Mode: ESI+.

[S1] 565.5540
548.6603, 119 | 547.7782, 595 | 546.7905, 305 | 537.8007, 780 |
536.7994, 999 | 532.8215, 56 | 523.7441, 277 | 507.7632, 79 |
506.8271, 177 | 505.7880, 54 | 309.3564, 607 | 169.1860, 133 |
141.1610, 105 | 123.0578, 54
Reads as inorganic or metal-containing ion. RT = 65.7 min

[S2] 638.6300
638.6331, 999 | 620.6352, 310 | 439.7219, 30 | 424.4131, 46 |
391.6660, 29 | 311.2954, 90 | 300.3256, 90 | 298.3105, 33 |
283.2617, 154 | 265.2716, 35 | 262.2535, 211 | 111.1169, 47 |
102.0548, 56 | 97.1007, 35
By mass alone: 111.1169 C8H15+, 102.0548 C4H8NO2+, 97.1007 C7H13+. No formula scored well. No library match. RT = 65.3 min

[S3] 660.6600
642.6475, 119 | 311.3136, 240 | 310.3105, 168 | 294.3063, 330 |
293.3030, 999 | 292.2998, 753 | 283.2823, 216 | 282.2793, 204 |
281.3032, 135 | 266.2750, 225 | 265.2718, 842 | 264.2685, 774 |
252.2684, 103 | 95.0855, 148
By mass alone: 95.0855 C7H11+. No formula scored well. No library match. RT = 65.9 min

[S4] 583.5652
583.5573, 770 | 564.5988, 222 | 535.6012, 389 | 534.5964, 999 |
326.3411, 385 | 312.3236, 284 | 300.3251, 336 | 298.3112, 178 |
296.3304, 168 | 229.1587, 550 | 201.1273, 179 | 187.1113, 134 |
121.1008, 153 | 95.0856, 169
By mass alone: 121.1008 C9H13+, 95.0856 C7H11+. No formula scored well. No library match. RT = 65.7 min

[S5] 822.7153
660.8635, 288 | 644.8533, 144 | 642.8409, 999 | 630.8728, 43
Composition C50H96NO7+; not identified further. This scan alone may not settle the call. Some main peaks are unassigned, so the spectrum may be mixed. RT = 65.7 min

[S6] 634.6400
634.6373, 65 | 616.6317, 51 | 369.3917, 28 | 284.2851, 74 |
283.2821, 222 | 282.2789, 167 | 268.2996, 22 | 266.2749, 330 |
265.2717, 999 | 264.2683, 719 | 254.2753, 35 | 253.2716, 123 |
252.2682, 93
Ion formula probably C42H82NO2+. What was isolated is the M+2 isotope of that ion. RT = 66.1 min

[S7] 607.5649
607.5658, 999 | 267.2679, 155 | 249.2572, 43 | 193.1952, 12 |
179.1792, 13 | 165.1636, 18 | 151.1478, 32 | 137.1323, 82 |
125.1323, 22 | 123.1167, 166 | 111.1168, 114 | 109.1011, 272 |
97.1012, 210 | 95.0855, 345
Composition C39H75O4+; not identified further. RT = 65.6 min.
Annotated peaks: 95.0855 C7H11+ | 97.1012 C7H13+ | 109.1011 C8H13+ | 111.1168 C8H15+ | 123.1167 C9H15+ | 125.1323 C9H17+ | 137.1323 C10H17+ | 151.1478 C11H19+ | 165.1636 C12H21+ | 249.2572 C18H33+ | 267.2679 C18H35O+ | 607.5658 C39H75O4+ precursor

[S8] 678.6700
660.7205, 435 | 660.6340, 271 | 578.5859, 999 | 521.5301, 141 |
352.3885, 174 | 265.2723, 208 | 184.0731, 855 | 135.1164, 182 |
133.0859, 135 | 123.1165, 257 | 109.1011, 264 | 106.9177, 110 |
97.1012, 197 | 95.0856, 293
By mass alone: 135.1164 C10H15+, 133.0859 C6H13O3+, 123.1165 C9H15+, 109.1011 C8H13+, 97.1012 C7H13+, 95.0856 C7H11+. No formula scored well. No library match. RT = 65.9 min

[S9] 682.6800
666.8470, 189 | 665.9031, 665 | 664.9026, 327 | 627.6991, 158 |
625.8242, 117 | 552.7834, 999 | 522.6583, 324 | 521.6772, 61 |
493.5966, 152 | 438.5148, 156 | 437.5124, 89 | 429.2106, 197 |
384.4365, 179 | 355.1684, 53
Reads as inorganic or metal-containing ion. RT = 65.0 min

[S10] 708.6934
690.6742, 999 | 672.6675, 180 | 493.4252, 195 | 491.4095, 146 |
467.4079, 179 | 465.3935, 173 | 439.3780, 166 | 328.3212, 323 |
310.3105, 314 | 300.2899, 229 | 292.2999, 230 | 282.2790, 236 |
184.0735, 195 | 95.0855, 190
By mass alone: 95.0855 C7H11+. No formula scored well. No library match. RT = 65.9 min

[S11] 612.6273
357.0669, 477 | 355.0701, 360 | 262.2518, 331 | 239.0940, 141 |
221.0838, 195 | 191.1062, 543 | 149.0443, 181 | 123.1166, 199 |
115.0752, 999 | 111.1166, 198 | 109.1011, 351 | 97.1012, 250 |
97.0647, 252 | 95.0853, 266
By mass alone: 123.1166 C9H15+, 111.1166 C8H15+, 109.1011 C8H13+, 97.1012 C7H13+, 95.0853 C7H11+. No formula scored well. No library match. RT = 65.4 min

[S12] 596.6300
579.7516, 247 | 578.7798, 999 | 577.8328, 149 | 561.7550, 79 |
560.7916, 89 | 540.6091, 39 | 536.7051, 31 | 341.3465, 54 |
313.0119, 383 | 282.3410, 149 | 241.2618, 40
Reads as inorganic or metal-containing ion. RT = 65.5 min

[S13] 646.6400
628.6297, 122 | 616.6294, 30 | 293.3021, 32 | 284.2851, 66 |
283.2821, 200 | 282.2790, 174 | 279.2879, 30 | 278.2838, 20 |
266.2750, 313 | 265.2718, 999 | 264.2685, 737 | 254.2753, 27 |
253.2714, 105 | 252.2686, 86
Ion formula probably C43H82NO2+. What was isolated is the M+2 isotope of that ion. RT = 65.2 min

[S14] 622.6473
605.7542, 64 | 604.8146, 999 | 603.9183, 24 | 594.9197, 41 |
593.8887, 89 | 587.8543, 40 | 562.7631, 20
Reads as inorganic or metal-containing ion. RT = 66.2 min

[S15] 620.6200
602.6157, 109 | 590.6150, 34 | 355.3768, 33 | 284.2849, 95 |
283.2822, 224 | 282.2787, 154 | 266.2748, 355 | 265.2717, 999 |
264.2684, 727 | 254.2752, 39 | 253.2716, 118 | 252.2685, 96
Reads as inorganic or metal-containing ion. This scan alone may not settle the call. RT = 65.2 min

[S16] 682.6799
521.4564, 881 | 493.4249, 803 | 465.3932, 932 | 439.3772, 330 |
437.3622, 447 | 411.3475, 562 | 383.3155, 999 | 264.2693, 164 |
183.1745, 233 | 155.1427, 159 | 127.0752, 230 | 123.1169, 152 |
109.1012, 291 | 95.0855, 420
By mass alone: 123.1169 C9H15+, 109.1012 C8H13+, 95.0855 C7H11+. No formula scored well. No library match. RT = 65.0 min

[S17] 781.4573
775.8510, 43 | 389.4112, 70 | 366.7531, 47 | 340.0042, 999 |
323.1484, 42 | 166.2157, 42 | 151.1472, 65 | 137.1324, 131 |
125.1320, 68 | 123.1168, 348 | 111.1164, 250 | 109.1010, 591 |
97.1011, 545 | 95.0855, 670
By mass alone: 151.1472 C11H19+, 137.1324 C10H17+, 125.1320 C9H17+, 123.1168 C9H15+, 111.1164 C8H15+, 109.1010 C8H13+, 97.1011 C7H13+, 95.0855 C7H11+. No formula scored well. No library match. RT = 66.3 min

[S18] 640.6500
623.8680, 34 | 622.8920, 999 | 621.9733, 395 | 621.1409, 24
Reads as inorganic or metal-containing ion. RT = 65.8 min

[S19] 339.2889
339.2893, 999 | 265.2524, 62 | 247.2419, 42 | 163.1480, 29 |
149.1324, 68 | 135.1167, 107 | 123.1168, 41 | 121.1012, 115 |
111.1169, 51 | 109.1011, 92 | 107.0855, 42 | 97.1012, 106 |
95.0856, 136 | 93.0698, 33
C21H39O3+; most likely C21H40O4 as [M+H-H2O]+. No structure assigned. RT = 65.6 min.
Annotated peaks: 93.0698 C7H9+ | 95.0856 C7H11+ | 97.1012 C7H13+ | 107.0855 C8H11+ | 109.1011 C8H13+ | 111.1169 C8H15+ | 121.1012 C9H13+ | 123.1168 C9H15+ | 135.1167 C10H15+ | 149.1324 C11H17+ | 163.1480 C12H19+ | 247.2419 C18H31+ | 265.2524 C18H33O+ | 339.2893 C21H39O3+ precursor

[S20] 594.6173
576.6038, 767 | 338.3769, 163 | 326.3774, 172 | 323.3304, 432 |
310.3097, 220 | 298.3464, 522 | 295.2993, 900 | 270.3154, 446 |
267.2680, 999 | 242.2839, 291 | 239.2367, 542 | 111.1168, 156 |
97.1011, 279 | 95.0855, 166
C39H80NO2+; most likely C39H79NO2 as [M+H]+. No structure assigned. This scan alone may not settle the call. RT = 66.2 min.
Annotated peaks: 95.0855 C7H11+ | 97.1011 C7H13+ | 111.1168 C8H15+ | 239.2367 C16H31O+ | 242.2839 C16H36N+ | 267.2680 C18H35O+ | 270.3154 C18H40N+ | 295.2993 C20H39O+ | 298.3464 C20H44N+ | 310.3097 C20H40NO+ | 323.3304 C22H43O+ | 326.3774 C22H48N+ | 338.3769 C23H48N+

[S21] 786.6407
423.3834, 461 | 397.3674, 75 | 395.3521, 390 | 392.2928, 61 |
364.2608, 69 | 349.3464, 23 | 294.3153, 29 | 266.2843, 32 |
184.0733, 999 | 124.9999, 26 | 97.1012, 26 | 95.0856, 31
A weak lead: PE O-40:2, C45H88NO7P, [M+H]+. RT = 65.5 min.
Annotated peaks: 184.0733 C5H15NO4P+ | 364.2608 C18H39NO4P+ | 395.3521 C25H47O3+ | 397.3674 C25H49O3+ | 423.3834 C27H51O3+

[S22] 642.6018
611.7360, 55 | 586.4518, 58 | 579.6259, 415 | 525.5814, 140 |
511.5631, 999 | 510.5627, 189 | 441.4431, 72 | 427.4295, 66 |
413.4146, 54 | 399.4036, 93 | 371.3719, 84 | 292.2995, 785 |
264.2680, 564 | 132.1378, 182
Ion formula probably C39H80NO5+. RT = 65.6 min.
Annotated peaks: 132.1378 C7H18NO+ | 264.2680 C18H34N+ | 292.2995 C20H38N+ | 510.5627 C34H72NO+

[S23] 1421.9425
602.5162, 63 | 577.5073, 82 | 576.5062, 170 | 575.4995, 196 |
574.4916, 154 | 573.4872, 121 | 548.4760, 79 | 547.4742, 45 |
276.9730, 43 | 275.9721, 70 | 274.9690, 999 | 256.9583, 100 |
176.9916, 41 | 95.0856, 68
Ion formula probably C77H140NaO17P2+. RT = 65.4 min.
Annotated peaks: 95.0856 C7H11+ | 176.9916 C3H7NaO5P+ | 256.9583 C3H8NaO8P2+ | 274.9690 C3H10NaO9P2+

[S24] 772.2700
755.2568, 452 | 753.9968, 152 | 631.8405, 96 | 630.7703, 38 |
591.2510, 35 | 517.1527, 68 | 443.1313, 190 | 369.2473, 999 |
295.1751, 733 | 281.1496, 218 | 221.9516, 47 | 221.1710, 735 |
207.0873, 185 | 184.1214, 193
Reads as siloxane background ion. This scan alone may not settle the call. RT = 65.6 min

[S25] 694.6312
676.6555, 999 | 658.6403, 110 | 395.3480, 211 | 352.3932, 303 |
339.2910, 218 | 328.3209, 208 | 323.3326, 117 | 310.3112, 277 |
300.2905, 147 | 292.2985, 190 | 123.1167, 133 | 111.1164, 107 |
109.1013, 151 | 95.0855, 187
Ion formula probably C43H84NO5+. RT = 65.9 min.
Annotated peaks: 95.0855 C7H11+ | 109.1013 C8H13+ | 111.1164 C8H15+ | 123.1167 C9H15+ | 292.2985 C20H38N+ | 300.2905 C18H38NO2+ | 310.3112 C20H40NO+ | 328.3209 C20H42NO2+ | 339.2910 C21H39O3+ | 352.3932 C24H50N+

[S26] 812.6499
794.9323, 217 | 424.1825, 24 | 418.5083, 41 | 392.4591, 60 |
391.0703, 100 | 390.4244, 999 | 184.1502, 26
Composition C47H91NO7P+; not identified further. This scan alone may not settle the call. RT = 65.3 min

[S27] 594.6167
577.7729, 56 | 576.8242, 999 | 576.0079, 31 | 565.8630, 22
Composition C39H80NO2+; not identified further. This scan alone may not settle the call. Some main peaks are unassigned, so the spectrum may be mixed. RT = 65.1 min

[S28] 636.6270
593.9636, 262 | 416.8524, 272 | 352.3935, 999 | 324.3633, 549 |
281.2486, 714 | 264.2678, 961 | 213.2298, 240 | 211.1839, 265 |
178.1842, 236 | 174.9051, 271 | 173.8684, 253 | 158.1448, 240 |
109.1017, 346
A weak lead: Cer 41:1;O2, C41H81NO3, [M+H]+. RT = 65.1 min.
Annotated peaks: 109.1017 C8H13+ | 264.2678 C18H34N+ | 281.2486 C18H33O2+ | 324.3633 C22H46N+ | 352.3935 C24H50N+

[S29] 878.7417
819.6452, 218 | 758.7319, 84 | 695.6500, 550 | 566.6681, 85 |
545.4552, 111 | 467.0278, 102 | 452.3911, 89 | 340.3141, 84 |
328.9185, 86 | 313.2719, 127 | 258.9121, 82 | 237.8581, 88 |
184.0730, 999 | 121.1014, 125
By mass alone: 121.1014 C9H13+. No formula scored well. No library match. RT = 65.3 min

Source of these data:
Organism: Homo sapiens
Instrument: LTQ Orbitrap Velos
Method: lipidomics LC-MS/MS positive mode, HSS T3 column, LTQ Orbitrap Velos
Material: primary human airway epithelial cells
Treatment: icMERS-CoV infection
Time: 48 h
Data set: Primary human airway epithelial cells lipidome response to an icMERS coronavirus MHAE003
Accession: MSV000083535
